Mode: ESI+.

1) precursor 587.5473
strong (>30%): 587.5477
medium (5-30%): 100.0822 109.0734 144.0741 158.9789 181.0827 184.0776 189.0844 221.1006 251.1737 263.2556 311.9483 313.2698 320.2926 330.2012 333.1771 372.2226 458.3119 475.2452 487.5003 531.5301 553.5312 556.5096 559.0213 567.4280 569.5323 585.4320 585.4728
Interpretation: Ion formula C36H72N2NaO2+; adduct and structure open. This ion alone may not settle the call. Elutes at 10.3 min.

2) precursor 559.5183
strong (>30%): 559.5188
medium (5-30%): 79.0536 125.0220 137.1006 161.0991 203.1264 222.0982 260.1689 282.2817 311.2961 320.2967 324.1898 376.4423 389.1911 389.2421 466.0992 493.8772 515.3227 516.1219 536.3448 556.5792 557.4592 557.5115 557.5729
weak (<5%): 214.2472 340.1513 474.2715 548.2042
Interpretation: Ion formula probably C34H68N2NaO2+. This ion alone may not settle the call. Elutes at 10.5 min.

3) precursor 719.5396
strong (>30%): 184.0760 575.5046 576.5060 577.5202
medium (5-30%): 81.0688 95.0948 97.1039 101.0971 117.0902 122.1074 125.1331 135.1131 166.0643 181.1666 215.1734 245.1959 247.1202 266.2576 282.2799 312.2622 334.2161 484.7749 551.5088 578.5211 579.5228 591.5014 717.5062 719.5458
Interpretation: Ion formula probably C39H77NO8P+. What was isolated is the M+1 isotope of that ion. Elutes at 10.5 min.

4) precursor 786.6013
strong (>30%): 184.0754 [C12H10NO+]
medium (5-30%): 95.0852 [C7H11+] 97.1059 104.0120 123.1188 146.9816 177.1140 185.0771 203.1283 [C10H19O4+] 217.1082 [C10H17O5+] 264.2783 273.1950 341.1984 342.3730 [C22H48NO+] 344.1998 502.3955 531.3752 589.5984 590.5413 617.5183 618.5115 [C38H68NO5+] 684.6133 781.3074 782.5709 783.1667 783.5738 783.6984 786.5909
Interpretation: Ion formula probably C44H85NO8P+. Likely class: Glycerophospholipids. Elutes at 10.6 min.

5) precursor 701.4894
strong (>30%): 184.0760 [C12H10NO+]
medium (5-30%): 80.9490 82.9439 175.1301 181.9267 185.0751 200.1232 215.1706 229.1464 258.1648 264.1891 301.7156 349.2672 389.2932 417.2684 417.3252 438.2842 519.2066 561.4888 563.5058 564.5128 603.5372 605.5662 643.5289 645.5548 698.4364 698.4929 699.9519
Interpretation: Ion formula probably C37H70N2O8P+. Elutes at 10.7 min.

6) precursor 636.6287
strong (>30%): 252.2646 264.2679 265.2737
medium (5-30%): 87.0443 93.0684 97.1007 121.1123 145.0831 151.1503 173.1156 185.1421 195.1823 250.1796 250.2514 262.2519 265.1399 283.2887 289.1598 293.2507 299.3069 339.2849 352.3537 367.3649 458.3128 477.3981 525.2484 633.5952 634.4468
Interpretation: Likely the lipid Cer 41:1;O2 (C41H81NO3, [M+H]+). Elutes at 10.7 min.

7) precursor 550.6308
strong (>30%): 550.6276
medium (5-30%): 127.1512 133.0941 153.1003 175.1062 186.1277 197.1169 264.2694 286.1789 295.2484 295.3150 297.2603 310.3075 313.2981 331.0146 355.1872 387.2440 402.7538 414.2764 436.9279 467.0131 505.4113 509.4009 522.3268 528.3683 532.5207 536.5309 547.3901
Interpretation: Ion formula probably C38H80N+. A better scan would help confirm this. Elutes at 10.8 min.

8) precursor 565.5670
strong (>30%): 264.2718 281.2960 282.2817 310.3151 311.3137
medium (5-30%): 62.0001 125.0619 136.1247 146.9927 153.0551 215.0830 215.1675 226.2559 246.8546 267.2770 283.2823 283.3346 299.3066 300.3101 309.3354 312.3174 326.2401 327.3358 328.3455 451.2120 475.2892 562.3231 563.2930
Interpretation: Ion formula probably C36H73N2O2+. Much of the strong signal is not assigned to this ion. Elutes at 10.8 min.

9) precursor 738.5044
strong (>30%): 184.0733 738.4971 [C39H74NNaO8P+ (precursor)]
medium (5-30%): 117.0945 120.9693 [C2H2O4P+] 164.0084 [C2H8NNaO4P+] 175.1300 180.1772 185.0767 186.0762 195.0072 371.2506 376.7468 441.2408 457.2831 545.3683 568.3096 575.5122 578.5581 597.4779 598.4756 620.5300 [C38H70NO5+] 689.4323 695.4695 696.4503 734.5034 735.4540 735.6107 736.4523
Interpretation: Ion formula probably C39H74NNaO8P+. Likely class: Glycerophospholipids. Elutes at 10.9 min.

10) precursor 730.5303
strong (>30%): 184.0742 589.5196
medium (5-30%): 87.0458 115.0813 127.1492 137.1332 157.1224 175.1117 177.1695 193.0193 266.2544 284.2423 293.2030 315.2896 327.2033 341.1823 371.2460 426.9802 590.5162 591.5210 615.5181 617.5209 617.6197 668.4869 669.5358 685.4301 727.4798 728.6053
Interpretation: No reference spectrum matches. Formula: undetermined. By mass alone: 137.1332 C10H17+, 127.1492 C9H19+. Elutes at 11.0 min.

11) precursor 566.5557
strong (>30%): 264.2709 [C18H34N+] 282.2812 [C18H36NO+]
medium (5-30%): 82.0696 236.2369 [C16H30N+] 252.2695 [C17H34N+] 265.2746 267.2729 281.3032 283.2834 292.2984 [C20H38N+] 299.3116 300.3034 309.3302 310.3138 311.3107 327.3387
weak (<5%): 52.0826 81.0714 123.8625 184.2050 237.2406 254.2413 284.2942 [C18H38NO+] 284.3500 308.2997 328.3413 519.5472 530.5255 [C36H68NO+ (loss of 2 H2O)]
Interpretation: Tentatively the lipid Cer 36:1;O2 (C36H71NO3, [M+H]+). Elutes at 11.0 min.

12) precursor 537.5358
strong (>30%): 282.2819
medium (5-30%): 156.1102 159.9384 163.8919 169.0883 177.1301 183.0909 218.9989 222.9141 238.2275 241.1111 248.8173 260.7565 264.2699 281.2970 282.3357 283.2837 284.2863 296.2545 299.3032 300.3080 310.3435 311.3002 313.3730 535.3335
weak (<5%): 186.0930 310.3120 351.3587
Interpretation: C34H69N2O2+; most likely C34H68N2O2 as [M+H]+. No structure assigned. Elutes at 11.0 min.

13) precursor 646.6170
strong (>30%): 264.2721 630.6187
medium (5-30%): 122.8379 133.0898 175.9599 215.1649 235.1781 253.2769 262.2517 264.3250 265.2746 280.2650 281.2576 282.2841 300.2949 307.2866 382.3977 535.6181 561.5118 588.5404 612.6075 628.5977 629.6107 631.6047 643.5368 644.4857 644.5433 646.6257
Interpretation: Ion formula probably C42H80NO3+. Elutes at 11.0 min.

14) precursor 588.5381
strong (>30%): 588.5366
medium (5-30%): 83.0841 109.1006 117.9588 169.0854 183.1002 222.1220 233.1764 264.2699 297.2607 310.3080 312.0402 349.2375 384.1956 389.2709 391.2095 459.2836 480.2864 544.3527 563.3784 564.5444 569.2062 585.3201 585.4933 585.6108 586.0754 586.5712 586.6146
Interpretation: Ion formula C36H71NNaO3+; adduct and structure open. This ion alone may not settle the call. Elutes at 11.1 min.

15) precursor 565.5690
strong (>30%): 252.2734 264.2699 [C18H34N+] 265.2716 282.2812 [C18H36NO+] 310.3126 [C20H40NO+]
medium (5-30%): 93.0725 110.0977 [C7H12N+] 236.2376 [C16H30N+] 236.2926 253.2683 255.1568 267.2681 [C18H35O+] 281.2903 283.2863 284.2966 [C18H38NO+] 285.3030 299.3069 [C18H39N2O+] 300.3092 306.0896 311.3166 327.3375 [C20H43N2O+] 399.1690 437.3535 521.3434 524.0385 562.3437 563.3298 563.5422
Interpretation: [M+H]+ of C36H72N2O2; a weak lead is N-[2-(hexadecanoylamino)ethyl]octadecanamide, CCCCCCCCCCCCCCCCCC(=O)NCCNC(=O)CCCCCCCCCCCCCCC or something close to it. A better scan would help confirm this. Elutes at 11.4 min.
Candidates for C36H72N2O2 [M+H]+, with the chance of each: N-[2-(hexadecanoylamino)ethyl]octadecanamide, CCCCCCCCCCCCCCCCCC(=O)NCCNC(=O)CCCCCCCCCCCCCCC 0.60 | something else 0.40

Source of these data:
Mass spectrometer: maXis
Preparation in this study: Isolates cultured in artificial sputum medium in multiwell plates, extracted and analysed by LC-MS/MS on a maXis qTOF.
This injection: run type: pooled QC
Title: CF Strains ASM Media
